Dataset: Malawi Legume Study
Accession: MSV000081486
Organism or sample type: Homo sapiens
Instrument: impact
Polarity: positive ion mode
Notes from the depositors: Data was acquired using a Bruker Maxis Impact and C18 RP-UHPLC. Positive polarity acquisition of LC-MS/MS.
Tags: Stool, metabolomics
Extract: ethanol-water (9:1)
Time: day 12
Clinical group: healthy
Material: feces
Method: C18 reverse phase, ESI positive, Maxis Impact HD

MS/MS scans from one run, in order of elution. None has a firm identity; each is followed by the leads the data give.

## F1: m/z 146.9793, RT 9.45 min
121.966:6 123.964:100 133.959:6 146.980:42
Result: Reads as inorganic or metal-containing ion.

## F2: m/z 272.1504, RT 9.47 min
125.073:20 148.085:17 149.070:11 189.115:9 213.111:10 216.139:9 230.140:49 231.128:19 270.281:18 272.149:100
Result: Neutral losses: C2H2O to 230.140.

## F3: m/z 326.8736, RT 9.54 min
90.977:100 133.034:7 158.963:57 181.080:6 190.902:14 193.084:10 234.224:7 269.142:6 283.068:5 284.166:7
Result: Reads as inorganic or metal-containing ion.

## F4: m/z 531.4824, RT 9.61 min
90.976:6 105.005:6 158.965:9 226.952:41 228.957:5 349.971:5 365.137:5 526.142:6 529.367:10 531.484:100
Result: The ion is C32H64N2NaO2+. Another ion of the same compound would help confirm this.

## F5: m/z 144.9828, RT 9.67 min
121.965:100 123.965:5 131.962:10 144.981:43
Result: Reads as inorganic or metal-containing ion.

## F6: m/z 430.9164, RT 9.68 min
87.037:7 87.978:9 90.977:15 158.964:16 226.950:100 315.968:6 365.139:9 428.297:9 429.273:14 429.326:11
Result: Reads as inorganic or metal-containing ion. This scan alone may not settle the call.

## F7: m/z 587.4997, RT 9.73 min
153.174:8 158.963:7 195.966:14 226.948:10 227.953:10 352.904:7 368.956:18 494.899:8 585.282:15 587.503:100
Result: Ion formula probably C38H67O4+. This scan alone may not settle the call.

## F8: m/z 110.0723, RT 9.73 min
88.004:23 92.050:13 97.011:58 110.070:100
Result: Ion formula probably C5H8N3+. This scan alone may not settle the call.

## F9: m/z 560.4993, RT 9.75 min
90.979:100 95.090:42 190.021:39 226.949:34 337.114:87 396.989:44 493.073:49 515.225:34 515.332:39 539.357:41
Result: Ion formula probably C36H66NO3+. This scan alone may not settle the call.

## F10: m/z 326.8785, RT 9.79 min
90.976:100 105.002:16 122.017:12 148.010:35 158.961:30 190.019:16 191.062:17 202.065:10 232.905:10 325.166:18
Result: Likely salt cluster ion: C2H4O4Cl2F3Na3K+. This scan alone may not settle the call.

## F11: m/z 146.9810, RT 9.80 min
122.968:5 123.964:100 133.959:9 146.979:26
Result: Reads as inorganic or metal-containing ion.

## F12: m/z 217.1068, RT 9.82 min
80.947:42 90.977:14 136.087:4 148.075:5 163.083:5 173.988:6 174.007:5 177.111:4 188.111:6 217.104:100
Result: Reads as inorganic or metal-containing ion. This scan alone may not settle the call.

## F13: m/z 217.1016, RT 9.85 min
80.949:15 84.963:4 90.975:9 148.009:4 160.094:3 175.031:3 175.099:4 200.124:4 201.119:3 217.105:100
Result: Reads as inorganic or metal-containing ion. This scan alone may not settle the call.

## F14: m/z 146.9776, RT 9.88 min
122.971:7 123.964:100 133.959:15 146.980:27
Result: Reads as inorganic or metal-containing ion.

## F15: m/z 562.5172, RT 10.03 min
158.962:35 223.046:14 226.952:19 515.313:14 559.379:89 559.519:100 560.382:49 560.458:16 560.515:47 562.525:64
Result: Ion formula probably C36H68NO3+. This scan alone may not settle the call. Some main peaks are unassigned, so the spectrum may be mixed.

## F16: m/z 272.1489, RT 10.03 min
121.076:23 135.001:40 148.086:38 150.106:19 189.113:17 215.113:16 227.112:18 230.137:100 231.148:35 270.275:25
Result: Neutral losses: C2H2O to 230.137. Fragments with one fitting formula: 121.076 C7H9N2+.

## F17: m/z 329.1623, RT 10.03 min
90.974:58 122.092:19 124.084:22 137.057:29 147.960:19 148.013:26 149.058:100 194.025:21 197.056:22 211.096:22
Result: No annotation.

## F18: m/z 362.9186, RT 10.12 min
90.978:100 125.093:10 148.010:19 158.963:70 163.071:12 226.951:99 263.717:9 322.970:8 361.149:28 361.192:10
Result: Reads as inorganic or metal-containing ion.

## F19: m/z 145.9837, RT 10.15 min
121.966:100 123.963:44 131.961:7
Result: Reads as inorganic or metal-containing ion.

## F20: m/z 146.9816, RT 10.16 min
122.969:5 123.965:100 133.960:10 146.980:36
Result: Reads as inorganic or metal-containing ion.

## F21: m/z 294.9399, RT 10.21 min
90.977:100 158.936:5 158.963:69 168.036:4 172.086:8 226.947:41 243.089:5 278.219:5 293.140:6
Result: Reads as inorganic or metal-containing ion.

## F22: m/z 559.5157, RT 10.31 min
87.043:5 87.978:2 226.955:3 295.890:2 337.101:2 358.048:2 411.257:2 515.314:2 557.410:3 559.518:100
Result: Ion formula probably C34H68N2NaO2+. Another ion of the same compound would help confirm this.

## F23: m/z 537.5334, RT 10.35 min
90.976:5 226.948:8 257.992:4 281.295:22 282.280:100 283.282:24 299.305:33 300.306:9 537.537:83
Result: Ion C34H69N2O2+, likely [M+H]+ of C34H68N2O2; structure open. This scan alone may not settle the call.
Fragment ions: 281.295 C18H37N2+ | 282.280 C18H36NO+ | 299.305 C18H39N2O+ | 537.537 C34H69N2O2+ precursor
Candidates for C34H68N2O2 [M+H]+, with the chance of each: 0.18 N-[2-(hexadecanoylamino)ethyl]hexadecanamide, CCCCCCCCCCCCCCCC(=O)NCCNC(=O)CCCCCCCCCCCCCCC | 0.04 2-hexyl-N-[2-(2-hexyldecanoylamino)ethyl]decanamide, CCCCCCCCC(CCCCCC)C(=O)NCCNC(=O)C(CCCCCC)CCCCCCCC | 0.78 not listed

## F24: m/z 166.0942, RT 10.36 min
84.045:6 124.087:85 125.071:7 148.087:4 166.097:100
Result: Candidate ion formulas, none certain: C6H13N3NaO+ 0.38. Fragments with one fitting formula: 84.045 C4H6NO+.

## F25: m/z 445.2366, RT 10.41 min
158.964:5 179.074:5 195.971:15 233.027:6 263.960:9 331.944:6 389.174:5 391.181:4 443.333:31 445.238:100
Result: Neutral losses: C4H8 to 389.174.

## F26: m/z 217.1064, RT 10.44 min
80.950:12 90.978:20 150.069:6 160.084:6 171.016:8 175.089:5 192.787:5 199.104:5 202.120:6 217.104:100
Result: Reads as inorganic or metal-containing ion. This scan alone may not settle the call.

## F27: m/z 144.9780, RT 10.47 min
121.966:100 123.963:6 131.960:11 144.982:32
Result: Reads as inorganic or metal-containing ion.

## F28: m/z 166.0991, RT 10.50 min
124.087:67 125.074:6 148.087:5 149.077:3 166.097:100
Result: Ion C8H12N3O+, likely [M+H]+ of C8H11N3O; structure open.
Fragment ions: 124.087 C6H10N3+ loss of C2H2O | 148.087 C8H10N3+ loss of H2O | 166.097 C8H12N3O+ precursor
Candidates for C8H11N3O [M+H]+, with the chance of each: 0.08 CC(=O)Nc1ccc(C)c(N)n1 (in silico) | 0.08 N-(2,4-diaminophenyl)acetamide, CC(=O)Nc1ccc(N)cc1N | 0.04 CC(=O)Nc1nc(N)ccc1C (in silico) | 0.04 CC(=O)Nc1cc(C)cc(N)n1 (in silico) | 0.76 not listed
